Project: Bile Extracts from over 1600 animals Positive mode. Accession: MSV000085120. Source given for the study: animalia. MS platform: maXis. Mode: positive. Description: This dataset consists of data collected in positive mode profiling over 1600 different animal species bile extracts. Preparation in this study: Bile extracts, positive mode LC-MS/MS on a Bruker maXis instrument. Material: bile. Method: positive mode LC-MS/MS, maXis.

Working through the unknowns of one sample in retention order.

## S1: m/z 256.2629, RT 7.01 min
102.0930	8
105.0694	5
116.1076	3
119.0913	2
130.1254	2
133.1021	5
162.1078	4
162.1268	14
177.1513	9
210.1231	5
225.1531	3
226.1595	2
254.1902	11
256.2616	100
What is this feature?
Ion formula probably C16H34NO+. A better scan would help confirm this.

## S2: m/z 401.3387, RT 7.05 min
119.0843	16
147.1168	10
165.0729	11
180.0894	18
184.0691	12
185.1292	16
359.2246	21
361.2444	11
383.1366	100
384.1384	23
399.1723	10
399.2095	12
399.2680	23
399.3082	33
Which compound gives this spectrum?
Ion formula probably C27H45O2+. Some main peaks are unassigned, so the spectrum may be mixed.

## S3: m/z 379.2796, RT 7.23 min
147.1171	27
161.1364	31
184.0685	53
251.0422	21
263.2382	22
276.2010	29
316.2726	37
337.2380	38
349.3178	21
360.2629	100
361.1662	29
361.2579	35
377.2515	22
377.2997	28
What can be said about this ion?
Ion formula C21H40NaO4+; adduct and structure open. Another ion of the same compound would help confirm this.

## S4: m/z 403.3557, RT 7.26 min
105.0714	25
107.0862	24 C8H11+
109.1008	22 C8H13+
133.0991	23
145.1019	30 C11H13+
147.1169	23 C11H15+
159.1166	87 C12H15+
161.1320	28 C12H17+
173.1352	24
199.1492	26 C15H19+
213.1683	36
367.3324	52 C27H43+
385.3437	100 C27H45O+
386.3430	36
What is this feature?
Ion C27H47O2+, likely [M+H]+ of C27H46O2; structure open.
Structure candidates for C27H46O2 [M+H]+, most likely first: CC(C)CCCC(C)C1CCC2C3CC4OC45CC(O)CCC5(C)C3CCC12C 0.14 | 4beta-hydroxy-cholesterol (LMST01010014), CC(C)CCCC(C)C1CCC2C3CC=C4C(O)C(O)CCC4(C)C3CCC12C 0.11 | CC(C)CCCC(C)C1CCC2C3CC(O)C4(C)CC(O)CCC4=C3CCC12C 0.08 | 5Alpha-Cholestan-3Beta-Ol-6-One, CC(C)CCCC(C)C1CCC2C3CC(=O)C4CC(O)CCC4(C)C3CCC12C 0.06 | CC(C)CCCC(C)C1CCC2C3CC=C4CC(O)CCC4(C)C3C(O)CC12C 0.05 | none of these 0.56

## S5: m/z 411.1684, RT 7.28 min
105.0705	9 C8H9+
165.0699	8 C13H9+
166.0796	9
179.0867	18 C14H11+
180.0911	10
181.0995	9
194.1093	25
195.1136	9
289.0984	12
327.0755	9 C18H16O4P+
369.1230	37 C21H22O4P+
370.1237	9
383.1426	9 C22H24O4P+
411.1693	100 C24H28O4P+ (precursor)
Best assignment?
Ion formula probably C24H28O4P+.
Structure candidates for C24H27O4P [M+H]+, most likely first: Trixylyl phosphate, Cc1cc(C)cc(OP(=O)(Oc2ccc(C)cc2C)Oc2cccc(C)c2C)c1 0.15 | tris(2,4-dimethylphenyl) phosphate, Cc1ccc(OP(=O)(Oc2ccc(C)cc2C)Oc2ccc(C)cc2C)c(C)c1 0.04 | none of these 0.81

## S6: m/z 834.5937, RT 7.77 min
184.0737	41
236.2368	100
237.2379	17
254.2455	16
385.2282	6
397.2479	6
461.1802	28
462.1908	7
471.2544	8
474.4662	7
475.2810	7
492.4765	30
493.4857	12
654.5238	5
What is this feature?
No confident formula. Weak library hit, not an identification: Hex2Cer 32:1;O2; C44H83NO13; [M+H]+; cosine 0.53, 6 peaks.

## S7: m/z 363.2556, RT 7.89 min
95.0894	6
107.0868	5 C8H11+
121.0268	6 C7H5O2+
133.1035	6
136.0791	5
149.0239	100 C8H5O3+
150.0312	15
165.0719	6
167.0326	6 C8H7O4+
191.1804	6 C14H23+
205.1905	5
315.3084	6
361.3030	11
361.3290	8
Identity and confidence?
Ion formula probably C22H35O4+. A better scan would help confirm this.

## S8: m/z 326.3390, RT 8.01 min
95.0879	3
102.0915	2
116.1062	3
125.0920	2
144.1377	3
158.1578	2
172.1758	2
184.0739	8
208.1998	2
236.2080	3
236.2372	7
256.2611	74 C16H34NO+
257.2641	12
326.3394	100 C21H44NO+ (precursor)
Annotation?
[M+H]+ of C21H43NO; a weak lead is amylamine-C16:0, CCCCCCCCCCCCCCCC(=O)NCCCCC or something close to it. A better scan would help confirm this.
Structure candidates for C21H43NO [M+H]+, most likely first: amylamine-C16:0, CCCCCCCCCCCCCCCC(=O)NCCCCC 0.11 | none of these 0.89

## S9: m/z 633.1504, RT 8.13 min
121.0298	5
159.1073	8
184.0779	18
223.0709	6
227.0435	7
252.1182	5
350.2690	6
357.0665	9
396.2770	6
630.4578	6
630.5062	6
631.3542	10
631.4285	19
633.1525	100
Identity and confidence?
Likely siloxane background ion. A better scan would help confirm this.

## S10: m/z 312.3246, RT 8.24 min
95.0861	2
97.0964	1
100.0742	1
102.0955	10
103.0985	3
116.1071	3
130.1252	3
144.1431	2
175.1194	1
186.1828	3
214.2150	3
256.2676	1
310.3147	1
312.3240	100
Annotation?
Ion C20H42NO+, likely [M+H]+ of C20H41NO; structure open.

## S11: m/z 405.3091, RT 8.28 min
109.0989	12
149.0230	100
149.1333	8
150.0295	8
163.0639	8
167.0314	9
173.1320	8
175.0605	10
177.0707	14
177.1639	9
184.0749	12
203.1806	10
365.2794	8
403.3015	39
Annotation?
By mass alone: 149.1333 C11H17+. No confident formula. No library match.

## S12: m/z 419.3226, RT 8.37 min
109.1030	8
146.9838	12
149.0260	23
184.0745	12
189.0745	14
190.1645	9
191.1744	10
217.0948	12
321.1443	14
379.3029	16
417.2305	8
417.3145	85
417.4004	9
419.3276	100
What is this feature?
No confident formula. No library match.

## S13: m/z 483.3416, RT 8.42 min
121.1021	6 C9H13+
149.1304	7
184.0751	12 C12H10NO+
423.3224	100 C24H43N2O4+
424.3241	25
425.3241	7
439.3017	10 C25H43O6+
441.3130	21
442.3047	13
443.3290	26
459.3089	6
481.3120	7
481.3593	12
483.3424	42 C26H47N2O6+ (precursor)
Which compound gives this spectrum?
Ion formula probably C26H47N2O6+. Another ion of the same compound would help confirm this.

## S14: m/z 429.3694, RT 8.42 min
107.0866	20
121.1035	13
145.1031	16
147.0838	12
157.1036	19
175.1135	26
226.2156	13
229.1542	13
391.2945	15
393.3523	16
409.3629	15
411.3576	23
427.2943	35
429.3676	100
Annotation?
Ion formula probably C29H49O2+.

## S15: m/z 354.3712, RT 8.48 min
97.0971	1
102.0950	2
116.1108	1
144.1438	1
158.1395	1
158.1584	2
172.1710	1
184.0760	2
200.1875	1
264.2666	1
284.2932	49 C18H38NO+
285.3014	9
352.3477	1
354.3721	100 C23H48NO+ (precursor)
What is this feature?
Ion C23H48NO+, likely [M+H]+ of C23H47NO; structure open. A better scan would help confirm this.

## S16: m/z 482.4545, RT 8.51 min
196.2056	14 C13H26N+
197.2040	1
208.2057	100 C14H26N+
209.2096	16
210.2155	2
226.2166	12 C14H28NO+
227.2188	4
256.2613	2
439.3025	2
441.3072	4
442.3228	1
443.3276	3
444.3277	2
480.3773	3
What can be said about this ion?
Probably Cer 30:1;O2, C30H59NO3, as [M+H]+.

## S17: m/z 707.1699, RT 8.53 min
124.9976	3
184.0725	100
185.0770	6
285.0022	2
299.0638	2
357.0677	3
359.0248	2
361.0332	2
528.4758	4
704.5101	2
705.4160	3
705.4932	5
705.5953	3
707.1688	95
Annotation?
Likely siloxane background ion. A better scan would help confirm this.

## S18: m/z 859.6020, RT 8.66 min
184.0747	8
431.3308	3
435.3394	10
436.3362	4
441.2938	100 C26H42NaO4+
442.2997	26
443.3079	11
449.3605	4
455.3181	5 C29H43O4+
461.3691	4
463.4066	5
722.5406	8
857.5877	5
859.6078	5 C52H84NaO8+ (precursor)
Annotation?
Ion formula C52H84NaO8+; adduct and structure open. A better scan would help confirm this.

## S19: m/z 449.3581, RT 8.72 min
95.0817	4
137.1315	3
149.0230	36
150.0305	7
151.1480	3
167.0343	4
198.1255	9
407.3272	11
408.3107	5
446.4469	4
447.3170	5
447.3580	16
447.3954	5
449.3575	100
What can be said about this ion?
Ion formula C26H50NaO4+; adduct and structure open. A better scan would help confirm this.

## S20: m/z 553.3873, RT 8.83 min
263.1971	7 C15H28NaO2+
312.1700	3
313.1782	100 C15H30NaO3S+
314.1820	17
315.1766	4
553.3867	29 C30H58NaO5S+ (precursor)
What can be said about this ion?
Ion C30H58NaO5S+, likely [M+Na]+ of C30H58O5S; structure open.
Structure candidates for C30H58O5S [M+Na]+, most likely first: Didodecyl 3,3'-sulphinylbispropionate, CCCCCCCCCCCCOC(=O)CC[S+]([O-])CCC(=O)OCCCCCCCCCCCC 0.37 | none of these 0.63

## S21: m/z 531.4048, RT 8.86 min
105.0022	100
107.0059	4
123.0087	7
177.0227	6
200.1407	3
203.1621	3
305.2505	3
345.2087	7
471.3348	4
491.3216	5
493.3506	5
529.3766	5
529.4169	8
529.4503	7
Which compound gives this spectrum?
Ion formula C30H59O5S+; adduct and structure open. Some main peaks are unassigned, so the spectrum may be mixed.

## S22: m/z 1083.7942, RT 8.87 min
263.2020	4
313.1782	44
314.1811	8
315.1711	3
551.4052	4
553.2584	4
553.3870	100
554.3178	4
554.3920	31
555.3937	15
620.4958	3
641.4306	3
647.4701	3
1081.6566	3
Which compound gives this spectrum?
Ion formula probably C60H116NaO10S2+. Another ion of the same compound would help confirm this. Some main peaks are unassigned, so the spectrum may be mixed.

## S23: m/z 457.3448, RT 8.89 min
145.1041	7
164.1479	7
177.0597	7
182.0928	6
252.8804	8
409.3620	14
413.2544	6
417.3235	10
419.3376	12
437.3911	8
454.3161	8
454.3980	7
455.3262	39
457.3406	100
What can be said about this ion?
No confident formula. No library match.

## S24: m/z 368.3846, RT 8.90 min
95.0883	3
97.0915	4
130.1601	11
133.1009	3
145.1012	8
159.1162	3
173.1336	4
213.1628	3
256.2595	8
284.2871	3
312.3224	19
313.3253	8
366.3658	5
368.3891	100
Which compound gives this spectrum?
Ion formula probably C24H50NO+. A better scan would help confirm this.

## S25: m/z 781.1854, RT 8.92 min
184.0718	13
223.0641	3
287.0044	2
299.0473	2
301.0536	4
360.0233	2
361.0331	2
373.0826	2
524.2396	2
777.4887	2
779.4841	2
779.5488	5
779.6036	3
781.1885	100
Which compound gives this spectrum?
Likely siloxane background ion. A better scan would help confirm this.

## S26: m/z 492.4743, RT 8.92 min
208.2049	14 C14H26N+
224.2325	7
226.1977	3
236.2354	100 C16H30N+
237.2014	3
237.2385	21
254.2464	13 C16H32NO+
255.2331	2
256.2665	3
264.2614	6
453.3149	3
455.3212	3
489.4171	5
490.4053	5
Annotation?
Ion formula probably C32H62NO2+. Another ion of the same compound would help confirm this.

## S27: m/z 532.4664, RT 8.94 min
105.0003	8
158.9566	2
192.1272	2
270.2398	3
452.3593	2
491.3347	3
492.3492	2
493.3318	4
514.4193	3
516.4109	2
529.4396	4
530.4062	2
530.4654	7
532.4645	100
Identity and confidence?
Ion formula C32H63NNaO3+; adduct and structure open. Another ion of the same compound would help confirm this.

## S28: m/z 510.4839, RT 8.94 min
109.1021	2
196.2068	3
208.2048	40 C14H26N+
209.2090	4
224.2397	11
226.2170	4
236.2356	100 C16H30N+
237.2395	15
254.2457	11 C16H32NO+
255.2500	2
256.2651	2
469.3469	7
470.3463	3
471.3549	5
Which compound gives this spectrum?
Tentatively the lipid Cer 32:1;O2 (C32H63NO3, [M+H]+).

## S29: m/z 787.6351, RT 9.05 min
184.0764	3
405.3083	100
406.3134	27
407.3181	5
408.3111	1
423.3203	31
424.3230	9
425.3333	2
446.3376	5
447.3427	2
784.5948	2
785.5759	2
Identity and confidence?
Ion formula probably C54H84NaO2+. A better scan would help confirm this. Some main peaks are unassigned, so the spectrum may be mixed.
